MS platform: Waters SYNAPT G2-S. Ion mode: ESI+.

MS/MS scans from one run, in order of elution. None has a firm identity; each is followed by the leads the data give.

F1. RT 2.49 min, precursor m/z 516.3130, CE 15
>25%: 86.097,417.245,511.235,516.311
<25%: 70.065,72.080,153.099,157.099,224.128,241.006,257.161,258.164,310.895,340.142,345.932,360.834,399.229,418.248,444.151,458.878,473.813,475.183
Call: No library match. No confident formula.

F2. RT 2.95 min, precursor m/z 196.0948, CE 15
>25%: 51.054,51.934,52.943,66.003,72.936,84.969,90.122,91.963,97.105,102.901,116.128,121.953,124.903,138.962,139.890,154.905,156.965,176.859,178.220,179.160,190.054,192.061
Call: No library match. No confident formula. Precursor loses HPO3 to 116.128. The spectrum may be mixed.

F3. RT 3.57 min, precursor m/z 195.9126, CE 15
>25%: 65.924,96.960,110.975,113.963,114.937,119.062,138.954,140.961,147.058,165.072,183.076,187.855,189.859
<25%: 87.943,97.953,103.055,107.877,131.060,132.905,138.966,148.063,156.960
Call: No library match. No confident formula.

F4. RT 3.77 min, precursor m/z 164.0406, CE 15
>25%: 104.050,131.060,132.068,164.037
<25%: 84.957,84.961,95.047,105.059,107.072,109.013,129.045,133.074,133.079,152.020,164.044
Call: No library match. No confident formula.

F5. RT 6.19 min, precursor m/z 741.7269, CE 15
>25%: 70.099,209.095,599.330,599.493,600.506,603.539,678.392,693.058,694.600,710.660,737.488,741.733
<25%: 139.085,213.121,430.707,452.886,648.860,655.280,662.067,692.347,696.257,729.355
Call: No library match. No confident formula. The spectrum may be mixed.

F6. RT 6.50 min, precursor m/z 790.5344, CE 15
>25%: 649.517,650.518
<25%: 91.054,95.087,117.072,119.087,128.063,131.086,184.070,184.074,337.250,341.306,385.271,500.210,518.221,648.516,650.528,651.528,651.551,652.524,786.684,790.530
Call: Ion formula C45H77NO8P+; adduct and structure open.

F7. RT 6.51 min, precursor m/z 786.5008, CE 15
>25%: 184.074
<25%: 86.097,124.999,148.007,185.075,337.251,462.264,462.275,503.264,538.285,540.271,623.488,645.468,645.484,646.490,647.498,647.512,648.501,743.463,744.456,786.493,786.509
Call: Best ion formula, uncertain: C43H74NNaO8P+. Class: Glycerophospholipids. Another ion of the same compound would help confirm this. (p = 0.87) The spectrum may be mixed.
Annotated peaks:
  786.509 = C43H74NNaO8P+ (precursor)
  744.456 = C40H68NNaO8P+ loss of C3H6
  743.463 = C41H69NaO8P+ loss of C2H5N
  645.468 = C39H66O5P+
  86.097 = C5H12N+

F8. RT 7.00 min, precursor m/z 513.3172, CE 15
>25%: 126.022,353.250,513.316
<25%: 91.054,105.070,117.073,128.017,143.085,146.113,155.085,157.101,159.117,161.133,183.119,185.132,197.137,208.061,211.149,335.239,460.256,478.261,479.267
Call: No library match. No confident formula.

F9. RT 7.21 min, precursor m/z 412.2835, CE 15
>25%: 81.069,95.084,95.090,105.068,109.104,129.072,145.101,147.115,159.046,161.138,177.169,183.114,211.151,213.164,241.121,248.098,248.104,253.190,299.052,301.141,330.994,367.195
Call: Best ion formula, uncertain: C26H38NO3+. This spectrum alone may not be enough to confirm it. Much of the strong signal is not assigned to this ion.

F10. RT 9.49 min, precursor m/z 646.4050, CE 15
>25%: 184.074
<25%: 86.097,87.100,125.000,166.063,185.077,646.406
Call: Best ion formula, uncertain: C33H61NO9P+.
Annotated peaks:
  646.406 = C33H61NO9P+ (precursor)
  184.074 = C5H15NO4P+
  125.000 = C2H6O4P+
  86.097 = C5H12N+

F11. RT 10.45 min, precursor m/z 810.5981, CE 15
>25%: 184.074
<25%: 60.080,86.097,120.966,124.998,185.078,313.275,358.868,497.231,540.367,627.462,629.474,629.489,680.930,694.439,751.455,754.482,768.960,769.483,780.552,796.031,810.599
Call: C46H85NO8P+; most likely C46H84NO8P as [M+H]+. No structure assigned. Class: Glycerophospholipids. (p = 0.90) The spectrum may be mixed.
Annotated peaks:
  810.599 = C46H85NO8P+ (precursor)
  184.074 = C5H15NO4P+
  86.097 = C5H12N+

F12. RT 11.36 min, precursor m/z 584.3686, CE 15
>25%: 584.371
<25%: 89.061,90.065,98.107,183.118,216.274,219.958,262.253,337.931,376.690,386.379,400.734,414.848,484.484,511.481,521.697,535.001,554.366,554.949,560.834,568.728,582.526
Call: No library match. No confident formula.

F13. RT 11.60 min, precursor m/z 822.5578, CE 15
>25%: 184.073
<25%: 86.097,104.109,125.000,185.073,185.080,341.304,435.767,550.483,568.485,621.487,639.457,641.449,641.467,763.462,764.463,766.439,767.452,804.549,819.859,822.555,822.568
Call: Best ion formula, uncertain: C46H81NO9P+. (p = 0.60).
Annotated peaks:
  822.568 = C46H81NO9P+ (precursor)
  639.457 = C33H68O9P+
  568.485 = C34H67NO3P+
  341.304 = C21H41O3+
  184.073 = C5H15NO4P+
  125.000 = C2H6O4P+
  86.097 = C5H12N+

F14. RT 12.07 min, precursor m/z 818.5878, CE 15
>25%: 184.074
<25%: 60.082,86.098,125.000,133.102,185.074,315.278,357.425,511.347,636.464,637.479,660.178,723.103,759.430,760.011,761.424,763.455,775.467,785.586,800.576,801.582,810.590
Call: Ion formula C44H85NO10P+; adduct and structure open. Class: Glycerophospholipids. (p = 0.96) The spectrum may be mixed.
Annotated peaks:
  637.479 = C34H70O8P+
  636.464 = C33H67NO8P+
  184.074 = C5H15NO4P+
